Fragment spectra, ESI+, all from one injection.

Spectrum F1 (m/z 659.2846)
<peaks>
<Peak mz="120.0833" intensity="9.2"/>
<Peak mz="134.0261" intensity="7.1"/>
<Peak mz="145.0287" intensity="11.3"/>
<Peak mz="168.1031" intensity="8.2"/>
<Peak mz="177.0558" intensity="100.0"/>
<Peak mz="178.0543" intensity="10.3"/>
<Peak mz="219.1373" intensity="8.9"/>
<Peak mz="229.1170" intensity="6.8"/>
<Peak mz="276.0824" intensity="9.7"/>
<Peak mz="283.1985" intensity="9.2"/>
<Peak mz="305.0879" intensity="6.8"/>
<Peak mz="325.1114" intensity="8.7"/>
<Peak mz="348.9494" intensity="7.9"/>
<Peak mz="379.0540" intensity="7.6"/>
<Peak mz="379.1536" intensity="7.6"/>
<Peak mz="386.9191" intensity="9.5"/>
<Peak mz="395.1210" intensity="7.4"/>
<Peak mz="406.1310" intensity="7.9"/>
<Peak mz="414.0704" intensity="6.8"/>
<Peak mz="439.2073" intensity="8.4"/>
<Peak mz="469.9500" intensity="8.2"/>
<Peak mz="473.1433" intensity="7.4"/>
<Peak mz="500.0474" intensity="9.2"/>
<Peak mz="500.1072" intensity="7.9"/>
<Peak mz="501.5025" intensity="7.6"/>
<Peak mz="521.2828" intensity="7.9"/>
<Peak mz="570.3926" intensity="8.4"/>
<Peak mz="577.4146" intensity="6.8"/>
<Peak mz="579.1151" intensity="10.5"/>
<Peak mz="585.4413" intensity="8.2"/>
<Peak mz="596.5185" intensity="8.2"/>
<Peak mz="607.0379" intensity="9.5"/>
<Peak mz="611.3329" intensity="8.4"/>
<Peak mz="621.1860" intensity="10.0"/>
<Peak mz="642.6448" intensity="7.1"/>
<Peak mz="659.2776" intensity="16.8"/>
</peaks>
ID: Best ion formula, uncertain: C36H44NaO10+. RT = 256 s.
Peak formulas, by exact mass: 145.0287 C9H5O2+ | 177.0558 C10H9O3+ | 219.1373 C12H20NaO2+ | 325.1114 C10H22NaO10+ | 439.2073 C33H27O+ | 473.1433 C22H26NaO10+

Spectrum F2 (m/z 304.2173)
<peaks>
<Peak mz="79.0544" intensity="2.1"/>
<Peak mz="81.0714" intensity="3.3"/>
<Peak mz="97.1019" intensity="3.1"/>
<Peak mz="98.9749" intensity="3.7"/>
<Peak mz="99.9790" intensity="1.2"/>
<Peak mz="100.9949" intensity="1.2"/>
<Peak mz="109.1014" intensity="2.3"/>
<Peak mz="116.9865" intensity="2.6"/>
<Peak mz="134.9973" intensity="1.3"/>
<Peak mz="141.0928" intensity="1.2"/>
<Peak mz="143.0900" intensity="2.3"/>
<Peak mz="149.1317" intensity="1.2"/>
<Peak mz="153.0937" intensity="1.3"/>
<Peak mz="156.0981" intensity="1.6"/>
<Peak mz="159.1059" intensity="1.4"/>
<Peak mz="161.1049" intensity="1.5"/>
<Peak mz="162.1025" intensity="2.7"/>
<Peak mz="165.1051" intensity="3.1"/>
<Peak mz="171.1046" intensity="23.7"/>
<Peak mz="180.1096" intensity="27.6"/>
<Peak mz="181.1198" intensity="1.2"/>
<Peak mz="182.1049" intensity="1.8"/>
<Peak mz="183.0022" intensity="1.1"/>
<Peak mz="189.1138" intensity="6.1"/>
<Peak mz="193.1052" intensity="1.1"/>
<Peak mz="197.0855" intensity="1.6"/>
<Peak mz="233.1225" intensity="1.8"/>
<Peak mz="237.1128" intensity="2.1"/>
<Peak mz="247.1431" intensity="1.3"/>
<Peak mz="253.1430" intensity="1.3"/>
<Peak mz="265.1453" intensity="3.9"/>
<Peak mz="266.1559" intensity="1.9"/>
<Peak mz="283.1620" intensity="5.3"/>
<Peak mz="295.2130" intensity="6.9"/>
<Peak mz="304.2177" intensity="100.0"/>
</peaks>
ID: Small ions: 109.1014 C8H13+, 97.1019 C7H13+, 79.0544 C6H7+. RT = 305 s

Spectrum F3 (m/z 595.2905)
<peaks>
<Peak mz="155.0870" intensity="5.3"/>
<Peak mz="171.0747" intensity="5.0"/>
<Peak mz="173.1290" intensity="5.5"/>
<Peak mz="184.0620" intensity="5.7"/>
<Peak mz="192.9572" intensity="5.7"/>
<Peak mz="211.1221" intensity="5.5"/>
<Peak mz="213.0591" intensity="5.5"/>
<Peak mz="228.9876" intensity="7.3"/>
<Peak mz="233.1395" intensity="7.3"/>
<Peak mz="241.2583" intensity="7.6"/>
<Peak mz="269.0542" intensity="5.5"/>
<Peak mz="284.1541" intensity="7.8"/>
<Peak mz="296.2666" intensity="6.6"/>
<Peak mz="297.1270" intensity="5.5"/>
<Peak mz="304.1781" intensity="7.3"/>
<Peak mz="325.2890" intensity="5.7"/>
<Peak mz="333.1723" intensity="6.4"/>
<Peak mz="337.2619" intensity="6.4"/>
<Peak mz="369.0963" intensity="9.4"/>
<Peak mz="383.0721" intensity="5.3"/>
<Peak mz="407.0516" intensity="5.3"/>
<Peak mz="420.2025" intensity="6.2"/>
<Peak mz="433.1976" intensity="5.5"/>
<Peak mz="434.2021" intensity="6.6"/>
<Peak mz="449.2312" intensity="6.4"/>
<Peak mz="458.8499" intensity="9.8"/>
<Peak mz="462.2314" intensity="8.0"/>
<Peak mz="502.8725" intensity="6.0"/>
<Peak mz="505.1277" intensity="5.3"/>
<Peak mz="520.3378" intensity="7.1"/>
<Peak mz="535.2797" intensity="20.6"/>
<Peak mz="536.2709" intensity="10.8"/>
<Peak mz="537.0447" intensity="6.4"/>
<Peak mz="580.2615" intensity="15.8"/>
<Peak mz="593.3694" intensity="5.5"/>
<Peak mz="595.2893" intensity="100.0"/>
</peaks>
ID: Neutral losses: C6H10O4 to 449.2312. Small ions: 155.0870 C12H11+. RT = 417 s

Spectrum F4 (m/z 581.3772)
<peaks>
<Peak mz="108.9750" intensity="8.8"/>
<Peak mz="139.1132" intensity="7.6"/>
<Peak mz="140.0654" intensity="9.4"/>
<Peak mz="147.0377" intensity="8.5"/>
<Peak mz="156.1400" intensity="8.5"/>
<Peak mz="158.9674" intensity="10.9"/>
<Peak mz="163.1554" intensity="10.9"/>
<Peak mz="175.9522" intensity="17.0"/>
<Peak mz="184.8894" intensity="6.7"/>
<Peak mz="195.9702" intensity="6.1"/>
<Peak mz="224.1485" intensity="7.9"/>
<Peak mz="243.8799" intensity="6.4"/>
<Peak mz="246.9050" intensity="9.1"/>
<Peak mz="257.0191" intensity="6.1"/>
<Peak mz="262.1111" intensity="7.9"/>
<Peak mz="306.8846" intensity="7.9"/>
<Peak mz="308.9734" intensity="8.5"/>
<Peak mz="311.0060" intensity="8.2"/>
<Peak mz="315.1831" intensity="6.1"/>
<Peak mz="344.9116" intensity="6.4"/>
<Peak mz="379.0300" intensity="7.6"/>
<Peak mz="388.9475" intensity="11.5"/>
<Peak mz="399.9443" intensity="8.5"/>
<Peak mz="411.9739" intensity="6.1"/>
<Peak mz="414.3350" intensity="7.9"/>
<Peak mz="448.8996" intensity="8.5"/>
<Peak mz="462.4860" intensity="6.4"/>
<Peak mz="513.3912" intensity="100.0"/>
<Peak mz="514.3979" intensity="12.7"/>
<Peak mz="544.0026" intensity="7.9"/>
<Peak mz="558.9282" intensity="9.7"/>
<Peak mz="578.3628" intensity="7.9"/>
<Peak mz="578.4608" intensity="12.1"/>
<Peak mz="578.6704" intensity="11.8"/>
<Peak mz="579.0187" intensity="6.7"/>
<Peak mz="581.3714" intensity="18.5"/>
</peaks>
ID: Small ions: 163.1554 C6H19N4O+, 156.1400 C9H18NO+, 139.1132 C9H15O+. RT = 597 s

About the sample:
Sample origin: Homo sapiens
MS platform: impact
Study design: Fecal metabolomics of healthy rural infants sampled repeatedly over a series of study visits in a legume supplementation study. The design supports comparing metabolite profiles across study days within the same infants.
Clinical group: healthy
Extract: ethanol-water (9:1)
Time: day 12
Method: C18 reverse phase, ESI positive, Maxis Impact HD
Material: feces
Project: Malawi Legume Study
Keywords: Stool, metabolomics
